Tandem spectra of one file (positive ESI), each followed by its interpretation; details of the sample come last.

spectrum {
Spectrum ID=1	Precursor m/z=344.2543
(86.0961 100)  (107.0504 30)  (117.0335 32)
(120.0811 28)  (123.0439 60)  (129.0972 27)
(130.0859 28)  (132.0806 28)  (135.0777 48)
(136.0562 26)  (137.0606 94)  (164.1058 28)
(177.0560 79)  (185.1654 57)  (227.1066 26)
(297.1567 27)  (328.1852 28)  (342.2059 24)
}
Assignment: The ion is C17H34N3O4+. This scan alone may not settle the call. RT = 3.7 min

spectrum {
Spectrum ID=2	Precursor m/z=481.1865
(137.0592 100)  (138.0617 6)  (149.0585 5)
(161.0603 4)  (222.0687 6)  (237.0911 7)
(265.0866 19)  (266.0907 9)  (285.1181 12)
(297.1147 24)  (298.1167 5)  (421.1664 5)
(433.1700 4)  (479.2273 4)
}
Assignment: Ion formula probably C27H29O8+. This scan alone may not settle the call. Estimated probability 0.84. RT = 4.0 min.
Peak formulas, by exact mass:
161.0603 C10H9O2+
237.0911 C16H13O2+
265.0866 C17H13O3+
421.1664 C25H25O6+ (loss of C2H4O2)

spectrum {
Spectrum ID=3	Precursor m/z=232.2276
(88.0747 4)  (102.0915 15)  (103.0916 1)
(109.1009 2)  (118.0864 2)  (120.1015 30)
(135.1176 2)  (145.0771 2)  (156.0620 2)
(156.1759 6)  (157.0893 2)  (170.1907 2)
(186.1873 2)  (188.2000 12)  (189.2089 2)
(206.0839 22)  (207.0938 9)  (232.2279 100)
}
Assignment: Low-mass fragments fit 170.1907 C11H24N+, 120.1015 C5H14NO2+, 118.0864 C5H12NO2+, 102.0915 C5H12NO+. RT = 4.1 min

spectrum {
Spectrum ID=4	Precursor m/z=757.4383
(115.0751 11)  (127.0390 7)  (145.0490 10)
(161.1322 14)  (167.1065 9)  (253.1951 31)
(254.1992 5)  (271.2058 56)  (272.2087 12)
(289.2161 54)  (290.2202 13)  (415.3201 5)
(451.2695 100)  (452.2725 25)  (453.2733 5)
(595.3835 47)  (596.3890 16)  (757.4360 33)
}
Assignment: [M+H]+ of C39H64O14; a weak lead is CC1CCC2(OC1)OC1CC3C4CC(OC5OC(CO)C(OC6OC(CO)C(O)C(O)C6O)C(O)C5O)C5CC(O)CCC5(C)C4CCC3(C)C1C2C or something close to it. Likely class: Steroids and steroid derivatives. Estimated probability 0.51. RT = 4.2 min.
Peak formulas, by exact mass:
115.0751 C6H11O2+
127.0390 C6H7O3+
145.0490 C6H9O4+
161.1322 C12H17+
167.1065 C10H15O2+
253.1951 C19H25+
271.2058 C19H27O+
289.2161 C19H29O2+
415.3201 C27H43O3+
451.2695 C25H39O7+
595.3835 C33H55O9+
757.4360 C39H65O14+ (precursor)

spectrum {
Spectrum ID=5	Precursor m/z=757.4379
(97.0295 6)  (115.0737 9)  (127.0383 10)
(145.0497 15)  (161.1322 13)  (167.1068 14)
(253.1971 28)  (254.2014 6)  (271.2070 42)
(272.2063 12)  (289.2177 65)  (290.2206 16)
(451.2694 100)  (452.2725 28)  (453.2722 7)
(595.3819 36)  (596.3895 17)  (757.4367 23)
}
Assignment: [M+H]+ of C39H64O14; a weak lead is CC1CCC2(OC1)OC1CC3C4CC(OC5OC(CO)C(OC6OC(CO)C(O)C(O)C6O)C(O)C5O)C5CC(O)CCC5(C)C4CCC3(C)C1C2C or something close to it. RT = 4.2 min

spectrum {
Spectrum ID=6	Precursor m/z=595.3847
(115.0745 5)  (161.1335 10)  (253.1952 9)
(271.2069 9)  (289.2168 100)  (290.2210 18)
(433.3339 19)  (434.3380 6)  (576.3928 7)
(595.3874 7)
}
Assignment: C33H55O9+; most likely C33H54O9 as [M+H]+. No structure assigned. This scan alone may not settle the call. Estimated probability 0.86. RT = 4.2 min.
Peak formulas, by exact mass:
115.0745 C6H11O2+
161.1335 C12H17+
253.1952 C19H25+
271.2069 C19H27O+
289.2168 C19H29O2+
595.3874 C33H55O9+ (precursor)

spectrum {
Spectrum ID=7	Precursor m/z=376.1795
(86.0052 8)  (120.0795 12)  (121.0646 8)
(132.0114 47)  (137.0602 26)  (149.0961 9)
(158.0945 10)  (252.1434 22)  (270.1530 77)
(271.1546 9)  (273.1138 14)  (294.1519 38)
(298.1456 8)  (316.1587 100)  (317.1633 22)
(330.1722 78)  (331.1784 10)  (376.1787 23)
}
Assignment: Neutral losses: C2H4O2 to 316.1587. Low-mass fragments fit 149.0961 C10H13O+, 121.0646 C8H9O+. RT = 4.3 min

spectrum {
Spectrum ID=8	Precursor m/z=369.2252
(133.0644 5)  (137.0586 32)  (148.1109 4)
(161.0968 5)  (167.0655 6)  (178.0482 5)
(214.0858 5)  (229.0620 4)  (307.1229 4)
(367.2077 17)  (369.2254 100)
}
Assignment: Ion formula probably C18H34NaO6+. This scan alone may not settle the call. RT = 4.3 min

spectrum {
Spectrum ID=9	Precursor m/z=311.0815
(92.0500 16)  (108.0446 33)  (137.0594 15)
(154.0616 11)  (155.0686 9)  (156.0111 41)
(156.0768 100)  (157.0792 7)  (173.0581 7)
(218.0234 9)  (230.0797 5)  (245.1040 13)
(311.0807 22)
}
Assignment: Likely Sulfadimethoxine, COc1cc(NS(=O)(=O)c2ccc(N)cc2)nc(OC)n1 (C12H14N4O4S, [M+H]+). Estimated probability 0.78. RT = 4.3 min.
Chance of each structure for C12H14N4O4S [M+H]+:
Sulfadimethoxine, COc1cc(NS(=O)(=O)c2ccc(N)cc2)nc(OC)n1 0.78
sulphamoprine, COc1cc(OC)nc(NS(=O)(=O)c2ccc(N)cc2)n1 0.09
Sulfadoxine, COc1ncnc(NS(=O)(=O)c2ccc(N)cc2)c1OC 0.05
something else 0.08
Peak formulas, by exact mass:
92.0500 C6H6N+ from *c1ccc(N)cc1
108.0446 C6H6NO+
154.0616 C6H8N3O2+ from *Nc1cc(OC)nc(OC)n1
156.0111 C6H6NO2S+ from *S(=O)(=O)c1ccc(N)cc1
156.0768 C6H10N3O2+ from *Nc1cc(OC)nc(OC)n1
218.0234 C6H8N3O4S+ from *S(=O)(=O)Nc1cc(OC)nc(OC)n1
245.1040 C12H13N4O2+ (loss of H2O2S)
311.0807 C12H15N4O4S+ (precursor)

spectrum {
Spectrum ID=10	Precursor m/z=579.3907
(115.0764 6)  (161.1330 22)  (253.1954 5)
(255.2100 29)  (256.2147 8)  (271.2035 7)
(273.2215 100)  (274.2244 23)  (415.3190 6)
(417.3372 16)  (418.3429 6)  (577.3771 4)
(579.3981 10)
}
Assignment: [M+H]+ of C33H54O8; probably Timosaponin a1, CC1CCC2(OC1)OC1CC3C4CCC5CC(OC6OC(CO)C(O)C(O)C6O)CCC5(C)C4CCC3(C)C1C2C or a near isomer. Estimated probability 0.70. RT = 4.5 min.
Chance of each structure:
Timosaponin a1, CC1CCC2(OC1)OC1CC3C4CCC5CC(OC6OC(CO)C(O)C(O)C6O)CCC5(C)C4CCC3(C)C1C2C as [M+H]+ 0.18
Asparagoside B, CC(CCC1(O)OC2CC3C4CCC5CC(O)CCC5(C)C4CCC3(C)C2C1C)COC1OC(CO)C(O)C(O)C1O as [M+H-H2O]+ 0.07
something else 0.75
Peak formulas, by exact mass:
161.1330 C12H17+
253.1954 C19H25+
255.2100 C19H27+
273.2215 C19H29O+
417.3372 C27H45O3+

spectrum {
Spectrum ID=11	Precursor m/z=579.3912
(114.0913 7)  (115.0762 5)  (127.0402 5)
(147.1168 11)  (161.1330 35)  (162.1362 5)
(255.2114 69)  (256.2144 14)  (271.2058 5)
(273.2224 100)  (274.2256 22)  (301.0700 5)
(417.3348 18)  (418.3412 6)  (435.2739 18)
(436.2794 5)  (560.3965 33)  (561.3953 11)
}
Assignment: [M+H]+ of C33H54O8; a weak lead is Timosaponin a1, CC1CCC2(OC1)OC1CC3C4CCC5CC(OC6OC(CO)C(O)C(O)C6O)CCC5(C)C4CCC3(C)C1C2C or something close to it. This scan alone may not settle the call. Estimated probability 0.67. RT = 4.5 min.
Chance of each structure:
Timosaponin a1, CC1CCC2(OC1)OC1CC3C4CCC5CC(OC6OC(CO)C(O)C(O)C6O)CCC5(C)C4CCC3(C)C1C2C as [M+H]+ 0.18
Asparagoside B, CC(CCC1(O)OC2CC3C4CCC5CC(O)CCC5(C)C4CCC3(C)C2C1C)COC1OC(CO)C(O)C(O)C1O as [M+H-H2O]+ 0.06
something else 0.76
Peak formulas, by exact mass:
115.0762 C6H11O2+
147.1168 C11H15+
161.1330 C12H17+
255.2114 C19H27+
271.2058 C19H27O+
273.2224 C19H29O+
435.2739 C25H39O6+

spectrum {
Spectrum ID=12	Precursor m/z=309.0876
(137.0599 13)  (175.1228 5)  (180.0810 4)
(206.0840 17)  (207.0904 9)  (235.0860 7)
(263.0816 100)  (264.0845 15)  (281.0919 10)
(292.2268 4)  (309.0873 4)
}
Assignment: Likely Flazin, O=C(O)c1cc2c([nH]c3ccccc32)c(-c2ccc(CO)o2)n1 (C17H12N2O4, [M+H]+). Likely class: Harmala alkaloids. Estimated probability 0.80. RT = 4.6 min.
Chance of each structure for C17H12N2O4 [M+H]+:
Flazin, O=C(O)c1cc2c([nH]c3ccccc32)c(-c2ccc(CO)o2)n1 0.80
something else 0.20
Peak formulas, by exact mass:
180.0810 C13H10N+
206.0840 C14H10N2+•
235.0860 C15H11N2O+ (loss of C2H2O3)
263.0816 C16H11N2O2+ (loss of CH2O2)
281.0919 C16H13N2O3+ (loss of CO)
309.0873 C17H13N2O4+ (precursor)

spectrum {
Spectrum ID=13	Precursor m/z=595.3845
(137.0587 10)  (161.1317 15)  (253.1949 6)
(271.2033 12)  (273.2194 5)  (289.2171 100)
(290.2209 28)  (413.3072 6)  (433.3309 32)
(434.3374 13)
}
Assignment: C33H55O9+; most likely C33H54O9 as [M+H]+. No structure assigned. Likely class: Steroids and steroid derivatives. This scan alone may not settle the call. Estimated probability 0.73. RT = 4.8 min.
Peak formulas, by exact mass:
161.1317 C12H17+
253.1949 C19H25+
289.2171 C19H29O2+
433.3309 C27H45O4+

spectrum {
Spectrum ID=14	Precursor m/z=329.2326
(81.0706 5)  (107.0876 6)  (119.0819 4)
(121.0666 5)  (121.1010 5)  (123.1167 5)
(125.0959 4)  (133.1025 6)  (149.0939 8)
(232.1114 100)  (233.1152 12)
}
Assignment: Ion formula probably C18H33O5+. Another ion of the same compound would help confirm this. Some main peaks are unassigned, so the spectrum may be mixed. RT = 4.9 min

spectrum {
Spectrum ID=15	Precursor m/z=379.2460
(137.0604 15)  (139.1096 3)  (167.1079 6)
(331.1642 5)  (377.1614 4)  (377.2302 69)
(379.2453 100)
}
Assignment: Ion formula probably C20H36NaO5+. RT = 4.9 min

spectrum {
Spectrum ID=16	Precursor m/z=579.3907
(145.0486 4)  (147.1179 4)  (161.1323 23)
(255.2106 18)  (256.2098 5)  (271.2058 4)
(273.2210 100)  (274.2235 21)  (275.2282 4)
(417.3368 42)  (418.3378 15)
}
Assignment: [M+H]+ of C33H54O8; probably Timosaponin a1, CC1CCC2(OC1)OC1CC3C4CCC5CC(OC6OC(CO)C(O)C(O)C6O)CCC5(C)C4CCC3(C)C1C2C or a near isomer. Estimated probability 0.71. RT = 5.1 min.
Chance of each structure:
Timosaponin a1, CC1CCC2(OC1)OC1CC3C4CCC5CC(OC6OC(CO)C(O)C(O)C6O)CCC5(C)C4CCC3(C)C1C2C as [M+H]+ 0.18
Asparagoside B, CC(CCC1(O)OC2CC3C4CCC5CC(O)CCC5(C)C4CCC3(C)C2C1C)COC1OC(CO)C(O)C(O)C1O as [M+H-H2O]+ 0.07
something else 0.75
Peak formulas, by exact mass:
147.1179 C11H15+
161.1323 C12H17+
255.2106 C19H27+
271.2058 C19H27O+
273.2210 C19H29O+
417.3368 C27H45O3+

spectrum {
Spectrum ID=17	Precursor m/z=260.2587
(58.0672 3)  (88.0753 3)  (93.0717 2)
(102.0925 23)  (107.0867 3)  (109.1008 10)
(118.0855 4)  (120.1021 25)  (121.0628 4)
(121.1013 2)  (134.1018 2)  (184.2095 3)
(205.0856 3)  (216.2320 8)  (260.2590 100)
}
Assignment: Low-mass fragments fit 120.1021 C5H14NO2+, 88.0753 C4H10NO+. RT = 5.1 min

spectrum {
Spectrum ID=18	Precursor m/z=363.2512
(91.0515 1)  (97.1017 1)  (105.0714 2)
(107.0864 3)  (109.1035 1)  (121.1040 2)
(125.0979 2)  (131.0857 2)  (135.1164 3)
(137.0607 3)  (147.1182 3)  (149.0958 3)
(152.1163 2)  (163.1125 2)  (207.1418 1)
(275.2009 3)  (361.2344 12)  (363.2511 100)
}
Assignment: Ion formula probably C20H36NaO4+. Estimated probability 0.66. RT = 5.2 min.
Peak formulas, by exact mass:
97.1017 C7H13+
107.0864 C8H11+
131.0857 C10H11+
135.1164 C10H15+
149.0958 C10H13O+
163.1125 C11H15O+
275.2009 C18H27O2+ (loss of C2H9NaO2)
363.2511 C20H36NaO4+ (precursor)

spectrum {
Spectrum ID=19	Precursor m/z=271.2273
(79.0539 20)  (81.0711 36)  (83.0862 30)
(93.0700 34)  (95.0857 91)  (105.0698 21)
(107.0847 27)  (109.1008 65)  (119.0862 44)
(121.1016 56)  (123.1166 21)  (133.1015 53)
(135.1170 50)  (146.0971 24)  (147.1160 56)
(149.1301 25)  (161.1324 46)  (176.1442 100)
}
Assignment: Ion formula probably C16H31O3+. Estimated probability 0.55. RT = 5.3 min.
Chance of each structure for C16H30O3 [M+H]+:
CC1(O)CCC2C(C)(C)C(O)CCC2(C)C1CCO 0.22
something else 0.78
Peak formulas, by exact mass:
79.0539 C6H7+
83.0862 C6H11+
93.0700 C7H9+
95.0857 C7H11+
105.0698 C8H9+
107.0847 C8H11+
109.1008 C8H13+
119.0862 C9H11+
121.1016 C9H13+
123.1166 C9H15+
133.1015 C10H13+
135.1170 C10H15+
147.1160 C11H15+

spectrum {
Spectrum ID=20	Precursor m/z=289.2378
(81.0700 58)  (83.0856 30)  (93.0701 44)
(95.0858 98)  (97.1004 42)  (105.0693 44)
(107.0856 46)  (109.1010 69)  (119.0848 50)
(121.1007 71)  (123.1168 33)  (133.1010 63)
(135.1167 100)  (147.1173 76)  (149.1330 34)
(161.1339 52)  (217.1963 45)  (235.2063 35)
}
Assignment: C16H33O4+; most likely C16H32O4 as [M+H]+. No structure assigned. Estimated probability 1.00. RT = 5.3 min.
Chance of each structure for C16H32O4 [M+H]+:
9,16-dihydroxy-palmitic acid, O=C(O)CCCCCCCC(O)CCCCCCCO 0.06
10,16-dihydroxyhexadecanoic acid, O=C(O)CCCCCCCCC(O)CCCCCCO 0.05
8,16-dihydroxyhexadecanoic acid, O=C(O)CCCCCCC(O)CCCCCCCCO 0.04
something else 0.85
Peak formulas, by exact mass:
81.0700 C6H9+
83.0856 C6H11+
93.0701 C7H9+
95.0858 C7H11+
97.1004 C7H13+
105.0693 C8H9+
107.0856 C8H11+
109.1010 C8H13+
119.0848 C9H11+
121.1007 C9H13+
123.1168 C9H15+
133.1010 C10H13+
135.1167 C10H15+
147.1173 C11H15+
149.1330 C11H17+
235.2063 C16H27O+ (loss of 3 H2O)

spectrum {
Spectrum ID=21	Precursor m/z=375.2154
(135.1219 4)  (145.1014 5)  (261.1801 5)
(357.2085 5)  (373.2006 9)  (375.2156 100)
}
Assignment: C20H32NaO5+; most likely C20H32O5 as [M+Na]+. No structure assigned. RT = 5.4 min

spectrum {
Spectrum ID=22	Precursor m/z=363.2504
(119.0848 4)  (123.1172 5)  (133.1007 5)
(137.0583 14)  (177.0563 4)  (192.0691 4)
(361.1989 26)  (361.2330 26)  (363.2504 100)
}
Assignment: Low-mass fragments fit 133.1007 C10H13+, 123.1172 C9H15+. RT = 5.4 min

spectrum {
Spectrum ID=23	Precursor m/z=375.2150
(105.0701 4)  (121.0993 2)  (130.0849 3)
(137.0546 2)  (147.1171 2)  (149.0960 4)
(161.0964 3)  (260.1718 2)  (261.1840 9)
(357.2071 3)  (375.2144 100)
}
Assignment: C20H32NaO5+; most likely C20H32O5 as [M+Na]+. No structure assigned. RT = 5.5 min

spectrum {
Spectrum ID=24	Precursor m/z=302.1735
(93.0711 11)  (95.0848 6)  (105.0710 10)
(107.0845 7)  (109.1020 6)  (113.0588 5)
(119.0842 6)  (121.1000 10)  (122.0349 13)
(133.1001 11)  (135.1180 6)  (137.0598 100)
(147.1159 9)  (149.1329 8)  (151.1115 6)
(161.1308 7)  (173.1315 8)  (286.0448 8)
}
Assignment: [M+Na]+ of C16H25NO3; best candidate, uncertain: N-vanillyloctanamide, CCCCCCCC(=O)NCc1ccc(O)c(OC)c1. Estimated probability 0.67. RT = 5.7 min.
Chance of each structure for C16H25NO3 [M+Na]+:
N-vanillyloctanamide, CCCCCCCC(=O)NCc1ccc(O)c(OC)c1 0.67
something else 0.33
Peak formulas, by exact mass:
95.0848 C7H11+
109.1020 C8H13+
113.0588 C6H9O2+
149.1329 C11H17+
151.1115 C10H15O+

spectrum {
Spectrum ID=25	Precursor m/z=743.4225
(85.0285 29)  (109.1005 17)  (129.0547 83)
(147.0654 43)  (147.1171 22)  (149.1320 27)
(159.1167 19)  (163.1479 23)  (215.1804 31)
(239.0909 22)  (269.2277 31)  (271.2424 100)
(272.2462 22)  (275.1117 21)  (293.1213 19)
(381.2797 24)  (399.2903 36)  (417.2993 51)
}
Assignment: C38H63O14+; most likely C38H62O14 as [M+H]+. No structure assigned. Likely class: Prenol lipids. Estimated probability 0.77. RT = 5.7 min.
Peak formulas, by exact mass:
85.0285 C4H5O2+
109.1005 C8H13+
129.0547 C6H9O3+
147.0654 C6H11O4+
147.1171 C11H15+
149.1320 C11H17+
159.1167 C12H15+
163.1479 C12H19+
215.1804 C16H23+
239.0909 C12H15O5+
271.2424 C20H31+
275.1117 C12H19O7+
381.2797 C26H37O2+
399.2903 C26H39O3+
417.2993 C26H41O4+

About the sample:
Source given for the study: food metagenome
Mass spectrometer: maXis
Extract: ethanol-water
Method: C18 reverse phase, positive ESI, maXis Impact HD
Material: food
Study: GFOP - Food - Plate1-26;28
Keywords: Food, Global FoodOmics, GFOP, Beverage
MassIVE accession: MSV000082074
